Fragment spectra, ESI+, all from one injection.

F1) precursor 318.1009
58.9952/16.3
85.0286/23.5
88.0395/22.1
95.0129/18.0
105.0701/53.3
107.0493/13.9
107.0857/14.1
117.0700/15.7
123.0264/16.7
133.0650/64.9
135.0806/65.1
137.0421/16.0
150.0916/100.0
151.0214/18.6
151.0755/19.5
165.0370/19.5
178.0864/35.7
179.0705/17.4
Main product ions: 178.0864 C10H12NO2+, 150.0916 C9H12NO+, 135.0806 C9H11O+, 133.0650 C9H9O+, 105.0701 C8H9+, 85.0286 C4H5O2+. C13H20NO6S+; most likely C13H19NO6S as [M+H]+. No structure assigned. Estimated probability 0.82. Collision energy 40.

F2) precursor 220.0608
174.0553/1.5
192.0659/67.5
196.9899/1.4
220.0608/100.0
Losses from the precursor: CO to 192.0659. [M+H]+ of C11H9NO4; best candidate, uncertain: 4-hydroxy-8-methoxyquinoline-2-carboxylic acid, COc1cccc2c(O)cc(C(=O)O)nc12. Class: Quinolines and derivatives. Estimated probability 0.54. Collision energy 20.
Candidates for C11H9NO4 [M+H]+, with the chance of each: 4-hydroxy-8-methoxyquinoline-2-carboxylic acid, COc1cccc2c(O)cc(C(=O)O)nc12, p=0.54 | not listed, p=0.46

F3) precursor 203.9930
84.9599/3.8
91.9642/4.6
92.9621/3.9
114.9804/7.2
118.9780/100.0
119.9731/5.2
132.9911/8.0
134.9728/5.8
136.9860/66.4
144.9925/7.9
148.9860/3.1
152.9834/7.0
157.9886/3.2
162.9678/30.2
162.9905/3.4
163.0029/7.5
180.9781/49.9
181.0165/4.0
Reads as inorganic or metal-containing ion. Estimated probability 0.80. Collision energy 20.

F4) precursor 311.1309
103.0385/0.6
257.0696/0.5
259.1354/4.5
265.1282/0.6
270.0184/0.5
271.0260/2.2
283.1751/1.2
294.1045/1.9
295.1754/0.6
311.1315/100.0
Losses from the precursor: NH3 to 294.1045. [M+H]+ of C19H19ClN2; best candidate, uncertain: Desloratadine, Clc1ccc2c(c1)CCc1cccnc1C2=C1CCNCC1. Class: Benzazepines. Estimated probability 0.62. Collision energy 10.
Candidates for C19H19ClN2 [M+H]+, with the chance of each: Desloratadine, Clc1ccc2c(c1)CCc1cccnc1C2=C1CCNCC1, p=0.62 | Clc1ccc2c(c1)CCc1cccnc1C2C1=CCNCC1, p=0.08 | not listed, p=0.30

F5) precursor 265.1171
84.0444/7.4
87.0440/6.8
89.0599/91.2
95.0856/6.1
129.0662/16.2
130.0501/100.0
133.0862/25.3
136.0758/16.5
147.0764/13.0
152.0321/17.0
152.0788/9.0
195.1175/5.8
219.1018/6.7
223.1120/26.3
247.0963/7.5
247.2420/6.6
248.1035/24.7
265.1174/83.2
Small ions: 136.0758 C8H10NO+, 133.0862 C6H13O3+, 130.0501 C5H8NO3+, 129.0662 C5H9N2O2+, 89.0599 C4H9O2+. Collision energy 20.

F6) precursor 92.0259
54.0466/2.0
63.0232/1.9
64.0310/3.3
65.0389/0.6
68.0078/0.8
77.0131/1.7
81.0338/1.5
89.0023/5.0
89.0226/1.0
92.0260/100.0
Losses from the precursor: CO to 64.0310. Small ions: 63.0232 C5H3+. Collision energy 10.

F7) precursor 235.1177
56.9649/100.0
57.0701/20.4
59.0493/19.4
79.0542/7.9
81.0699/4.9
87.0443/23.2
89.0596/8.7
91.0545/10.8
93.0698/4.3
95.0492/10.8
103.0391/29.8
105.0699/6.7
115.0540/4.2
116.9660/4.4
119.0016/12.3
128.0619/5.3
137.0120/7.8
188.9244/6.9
Best ion formula, uncertain: C10H19O6+. This spectrum alone may not be enough to confirm it. Estimated probability 0.59. Collision energy 60.

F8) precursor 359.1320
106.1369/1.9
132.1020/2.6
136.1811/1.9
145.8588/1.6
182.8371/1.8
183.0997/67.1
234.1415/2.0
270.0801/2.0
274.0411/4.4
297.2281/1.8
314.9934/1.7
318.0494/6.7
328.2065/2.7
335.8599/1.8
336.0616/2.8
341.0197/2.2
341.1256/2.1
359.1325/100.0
Losses from the precursor: C6H8O6 to 183.0997. C14H24NaO9+; most likely C14H24O9 as [M+Na]+. No structure assigned. A better scan would help confirm this. Estimated probability 0.92. Collision energy 10.

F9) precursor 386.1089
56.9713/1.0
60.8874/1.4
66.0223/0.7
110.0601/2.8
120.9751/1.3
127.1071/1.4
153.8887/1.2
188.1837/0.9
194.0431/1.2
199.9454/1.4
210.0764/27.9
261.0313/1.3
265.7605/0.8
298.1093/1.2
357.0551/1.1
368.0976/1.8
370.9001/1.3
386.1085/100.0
Losses from the precursor: C6H8O6 to 210.0764. C16H20NO10+; most likely C16H19NO10 as [M+H]+. No structure assigned. Class: Organooxygen compounds. A better scan would help confirm this. Estimated probability 0.92. Collision energy 10.

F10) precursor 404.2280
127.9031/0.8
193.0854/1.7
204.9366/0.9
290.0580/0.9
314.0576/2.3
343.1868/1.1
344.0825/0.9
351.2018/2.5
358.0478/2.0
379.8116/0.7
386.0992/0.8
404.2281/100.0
Composition C19H34NO8+; not identified further. A better scan would help confirm this. Collision energy 10.

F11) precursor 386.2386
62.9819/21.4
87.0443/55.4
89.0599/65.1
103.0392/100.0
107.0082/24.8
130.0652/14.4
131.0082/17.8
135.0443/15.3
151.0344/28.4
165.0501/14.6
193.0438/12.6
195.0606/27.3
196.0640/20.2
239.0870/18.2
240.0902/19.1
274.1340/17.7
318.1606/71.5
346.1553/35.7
Composition C16H36NO9+; not identified further. A better scan would help confirm this. Collision energy 50.

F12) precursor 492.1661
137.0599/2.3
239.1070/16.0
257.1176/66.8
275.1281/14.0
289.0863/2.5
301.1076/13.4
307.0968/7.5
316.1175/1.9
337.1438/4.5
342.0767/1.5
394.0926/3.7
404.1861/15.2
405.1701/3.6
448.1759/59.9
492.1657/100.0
Losses from the precursor: CO2 to 448.1759. Candidate ion formulas, none certain: C27H26NO8+ (97% of fragment height). Collision energy 20.

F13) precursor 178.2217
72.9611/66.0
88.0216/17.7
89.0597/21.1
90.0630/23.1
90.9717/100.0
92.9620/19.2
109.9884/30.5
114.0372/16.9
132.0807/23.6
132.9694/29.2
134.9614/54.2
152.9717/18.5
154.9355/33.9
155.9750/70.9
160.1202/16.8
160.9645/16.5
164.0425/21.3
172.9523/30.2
No annotation. Collision energy 15.

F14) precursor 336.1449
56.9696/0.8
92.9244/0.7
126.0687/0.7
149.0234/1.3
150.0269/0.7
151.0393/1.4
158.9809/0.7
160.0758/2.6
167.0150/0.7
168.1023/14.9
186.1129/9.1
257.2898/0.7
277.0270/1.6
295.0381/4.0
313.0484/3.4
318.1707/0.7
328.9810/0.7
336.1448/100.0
Candidate ion formulas, none certain: C17H22NO6+ (43% of fragment height). Assuming C17H22NO6+: fragments: 186.1129 C9H16NO3+, 168.1023 C9H14NO2+. Collision energy 15.

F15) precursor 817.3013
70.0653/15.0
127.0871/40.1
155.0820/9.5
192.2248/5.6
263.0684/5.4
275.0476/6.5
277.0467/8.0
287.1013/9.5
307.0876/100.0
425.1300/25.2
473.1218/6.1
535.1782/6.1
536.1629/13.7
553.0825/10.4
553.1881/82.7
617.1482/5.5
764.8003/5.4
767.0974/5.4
Small ions: 155.0820 C7H11N2O2+, 127.0871 C6H11N2O+, 70.0653 C4H8N+. Collision energy 25.

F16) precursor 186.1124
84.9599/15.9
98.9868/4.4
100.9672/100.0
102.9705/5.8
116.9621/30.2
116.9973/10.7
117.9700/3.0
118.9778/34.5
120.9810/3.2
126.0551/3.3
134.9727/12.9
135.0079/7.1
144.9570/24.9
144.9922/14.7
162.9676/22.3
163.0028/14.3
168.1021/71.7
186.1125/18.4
Losses from the precursor: H2O to 168.1021. C9H16NO3+; most likely C9H15NO3 as [M+H]+. No structure assigned. Some main peaks are unassigned, so the spectrum may be mixed. Collision energy 20.

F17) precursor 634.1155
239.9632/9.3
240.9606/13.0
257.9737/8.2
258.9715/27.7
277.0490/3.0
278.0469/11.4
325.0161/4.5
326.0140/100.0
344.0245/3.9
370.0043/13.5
Not annotated. Collision energy 25.

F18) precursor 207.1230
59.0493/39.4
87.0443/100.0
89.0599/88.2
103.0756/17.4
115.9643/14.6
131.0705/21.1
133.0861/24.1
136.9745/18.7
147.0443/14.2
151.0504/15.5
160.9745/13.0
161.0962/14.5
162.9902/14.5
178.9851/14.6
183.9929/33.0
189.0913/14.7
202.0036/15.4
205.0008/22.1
Main product ions: 89.0599 C4H9O2+, 87.0443 C4H7O2+, 59.0493 C3H7O+. Best ion formula, uncertain: C9H19O5+. Estimated probability 0.81. Collision energy 20.
Candidates for C9H18O5 [M+H]+, with the chance of each: COCCOCCOCCOC(C)=O, p=0.13 | 2-[2-[2-(oxiran-2-ylmethoxy)ethoxy]ethoxy]ethanol, OCCOCCOCCOCC1CO1, p=0.04 | not listed, p=0.83

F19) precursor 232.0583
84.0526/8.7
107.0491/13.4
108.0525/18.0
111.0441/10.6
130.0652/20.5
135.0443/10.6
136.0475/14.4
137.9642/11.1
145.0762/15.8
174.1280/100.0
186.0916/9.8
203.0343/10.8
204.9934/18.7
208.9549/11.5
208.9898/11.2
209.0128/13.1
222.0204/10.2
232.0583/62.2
Composition C10H11NNaO4+; not identified further. This ion alone may not settle the call. Collision energy 20.

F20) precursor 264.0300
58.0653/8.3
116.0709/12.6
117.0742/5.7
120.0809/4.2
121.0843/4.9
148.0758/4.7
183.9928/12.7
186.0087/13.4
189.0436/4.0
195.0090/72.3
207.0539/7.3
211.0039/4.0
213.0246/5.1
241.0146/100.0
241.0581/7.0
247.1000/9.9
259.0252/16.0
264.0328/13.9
Small ions: 116.0709 C5H10NO2+, 58.0653 C3H8N+. Collision energy 20.

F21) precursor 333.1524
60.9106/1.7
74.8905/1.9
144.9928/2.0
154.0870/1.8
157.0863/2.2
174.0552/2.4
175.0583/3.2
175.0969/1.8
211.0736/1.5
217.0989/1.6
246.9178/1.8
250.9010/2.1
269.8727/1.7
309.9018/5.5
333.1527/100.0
Composition C13H26NaO8+; not identified further. This ion alone may not settle the call. Collision energy 20.

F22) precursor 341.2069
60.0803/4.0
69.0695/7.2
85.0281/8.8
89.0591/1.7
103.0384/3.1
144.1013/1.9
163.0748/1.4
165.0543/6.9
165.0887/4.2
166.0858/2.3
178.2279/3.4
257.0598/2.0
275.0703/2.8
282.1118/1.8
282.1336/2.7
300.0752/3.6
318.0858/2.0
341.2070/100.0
Losses from the precursor: C3H9N to 282.1336. Small ions: 85.0281 C4H5O2+, 69.0695 C5H9+. Collision energy 20.

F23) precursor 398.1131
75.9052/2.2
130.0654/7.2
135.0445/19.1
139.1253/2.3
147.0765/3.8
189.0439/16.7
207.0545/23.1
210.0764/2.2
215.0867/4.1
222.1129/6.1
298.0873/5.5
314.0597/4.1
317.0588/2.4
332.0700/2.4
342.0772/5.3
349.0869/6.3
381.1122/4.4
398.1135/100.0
Small ions: 147.0765 C5H11N2O3+, 130.0654 C9H8N+. Candidate ion formulas, none certain: C15H20N5O6S+ (72% of fragment height). Collision energy 20.

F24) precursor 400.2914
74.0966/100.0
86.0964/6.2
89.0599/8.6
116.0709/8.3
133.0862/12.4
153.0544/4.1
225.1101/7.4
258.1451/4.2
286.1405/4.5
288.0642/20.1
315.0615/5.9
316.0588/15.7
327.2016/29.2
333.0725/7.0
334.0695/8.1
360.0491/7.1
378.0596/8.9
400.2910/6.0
Small ions: 133.0862 C6H13O3+, 116.0709 C5H10NO2+, 89.0599 C4H9O2+, 86.0964 C5H12N+, 74.0966 C4H12N+. Collision energy 20.

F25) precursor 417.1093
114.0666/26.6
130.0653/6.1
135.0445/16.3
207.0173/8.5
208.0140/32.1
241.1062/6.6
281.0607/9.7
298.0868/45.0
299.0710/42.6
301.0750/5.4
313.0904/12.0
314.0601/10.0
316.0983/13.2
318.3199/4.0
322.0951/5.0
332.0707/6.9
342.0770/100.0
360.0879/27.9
Losses from the precursor: C2H5NO2 to 342.0770. Small ions: 130.0653 C9H8N+, 114.0666 C4H8N3O+. Collision energy 20.

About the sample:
Species named by the depositors: Homo sapiens
Title: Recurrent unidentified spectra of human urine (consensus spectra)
